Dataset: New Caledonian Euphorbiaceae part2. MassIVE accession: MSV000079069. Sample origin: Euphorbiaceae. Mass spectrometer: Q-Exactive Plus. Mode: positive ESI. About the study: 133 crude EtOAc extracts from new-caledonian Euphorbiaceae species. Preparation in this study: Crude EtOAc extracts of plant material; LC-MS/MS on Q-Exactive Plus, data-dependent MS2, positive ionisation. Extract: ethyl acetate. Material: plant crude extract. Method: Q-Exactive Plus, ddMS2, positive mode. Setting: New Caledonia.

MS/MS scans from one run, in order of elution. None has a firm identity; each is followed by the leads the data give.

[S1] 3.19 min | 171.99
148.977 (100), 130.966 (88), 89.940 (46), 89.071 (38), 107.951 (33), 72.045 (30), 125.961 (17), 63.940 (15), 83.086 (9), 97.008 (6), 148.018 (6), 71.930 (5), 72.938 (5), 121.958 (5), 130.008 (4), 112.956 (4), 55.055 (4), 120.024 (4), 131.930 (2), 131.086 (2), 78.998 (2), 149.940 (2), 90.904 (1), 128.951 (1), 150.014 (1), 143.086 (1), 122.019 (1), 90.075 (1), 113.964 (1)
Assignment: Likely inorganic or metal-containing ion. Estimated probability 0.80.

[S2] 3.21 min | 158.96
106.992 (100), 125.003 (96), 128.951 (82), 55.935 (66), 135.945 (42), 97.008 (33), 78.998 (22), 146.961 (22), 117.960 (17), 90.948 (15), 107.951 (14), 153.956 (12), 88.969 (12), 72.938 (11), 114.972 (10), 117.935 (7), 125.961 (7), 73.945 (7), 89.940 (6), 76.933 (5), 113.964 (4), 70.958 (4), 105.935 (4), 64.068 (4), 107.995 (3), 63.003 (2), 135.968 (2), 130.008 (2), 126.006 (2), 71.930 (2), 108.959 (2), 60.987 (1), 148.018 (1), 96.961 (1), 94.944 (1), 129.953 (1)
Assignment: Likely inorganic or metal-containing ion. Estimated probability 0.80.

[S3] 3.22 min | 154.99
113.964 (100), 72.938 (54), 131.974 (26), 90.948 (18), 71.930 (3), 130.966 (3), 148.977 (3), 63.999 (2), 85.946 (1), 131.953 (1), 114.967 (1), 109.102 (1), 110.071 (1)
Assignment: Likely inorganic or metal-containing ion. Estimated probability 0.80.

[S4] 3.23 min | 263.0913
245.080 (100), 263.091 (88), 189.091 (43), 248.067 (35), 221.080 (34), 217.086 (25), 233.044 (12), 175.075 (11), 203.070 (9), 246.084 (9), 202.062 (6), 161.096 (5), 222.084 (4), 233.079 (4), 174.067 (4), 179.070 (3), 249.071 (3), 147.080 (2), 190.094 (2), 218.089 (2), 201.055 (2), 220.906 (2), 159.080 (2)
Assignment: No confident match or formula.

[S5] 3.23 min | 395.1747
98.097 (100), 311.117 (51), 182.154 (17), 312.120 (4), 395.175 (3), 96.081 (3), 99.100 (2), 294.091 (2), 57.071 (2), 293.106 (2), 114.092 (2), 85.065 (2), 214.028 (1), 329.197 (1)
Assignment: Small ions: 98.097 C6H12N+.

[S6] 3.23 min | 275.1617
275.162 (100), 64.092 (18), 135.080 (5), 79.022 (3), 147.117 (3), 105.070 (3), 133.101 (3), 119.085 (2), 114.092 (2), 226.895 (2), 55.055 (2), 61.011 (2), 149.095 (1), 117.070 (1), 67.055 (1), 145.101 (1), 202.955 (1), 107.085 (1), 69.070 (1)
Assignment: Small ions: 147.117 C11H15+, 135.080 C9H11O+, 133.101 C10H13+, 119.085 C9H11+, 114.092 C6H12NO+, 107.085 C8H11+, 105.070 C8H9+, 69.070 C5H9+, 67.055 C5H7+, 55.055 C4H7+.

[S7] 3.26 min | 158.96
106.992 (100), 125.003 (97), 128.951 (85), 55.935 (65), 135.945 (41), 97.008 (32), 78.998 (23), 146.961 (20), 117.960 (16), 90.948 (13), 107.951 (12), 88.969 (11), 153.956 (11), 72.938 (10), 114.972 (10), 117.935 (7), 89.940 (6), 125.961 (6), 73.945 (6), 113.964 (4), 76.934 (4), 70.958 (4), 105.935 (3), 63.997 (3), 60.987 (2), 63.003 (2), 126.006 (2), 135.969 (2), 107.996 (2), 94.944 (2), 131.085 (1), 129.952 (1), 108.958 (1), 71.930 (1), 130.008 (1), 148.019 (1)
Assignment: Likely inorganic or metal-containing ion. Estimated probability 0.80.

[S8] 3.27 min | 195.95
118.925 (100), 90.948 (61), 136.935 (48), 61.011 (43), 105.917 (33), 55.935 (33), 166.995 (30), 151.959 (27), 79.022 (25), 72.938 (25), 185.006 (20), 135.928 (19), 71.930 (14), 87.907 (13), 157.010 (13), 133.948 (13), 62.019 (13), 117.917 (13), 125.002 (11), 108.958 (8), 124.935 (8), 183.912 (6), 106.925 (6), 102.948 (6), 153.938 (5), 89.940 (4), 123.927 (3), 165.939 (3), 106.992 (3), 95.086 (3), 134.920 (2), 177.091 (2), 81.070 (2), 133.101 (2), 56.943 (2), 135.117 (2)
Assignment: Likely inorganic or metal-containing ion. Estimated probability 0.80.
